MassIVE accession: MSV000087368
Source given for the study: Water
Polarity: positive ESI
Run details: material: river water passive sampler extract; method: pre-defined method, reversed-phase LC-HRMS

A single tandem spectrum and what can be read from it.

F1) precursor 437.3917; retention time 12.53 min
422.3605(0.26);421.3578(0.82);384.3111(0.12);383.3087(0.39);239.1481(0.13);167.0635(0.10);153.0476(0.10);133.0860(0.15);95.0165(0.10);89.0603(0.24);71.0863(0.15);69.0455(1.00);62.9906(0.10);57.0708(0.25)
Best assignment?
By mass alone: 133.0860 C6H13O3+, 89.0603 C4H9O2+. Commonly read as 133.0860 (polyethylene glycol unit), 89.0603 (polyethylene glycol unit), though other structures fit.
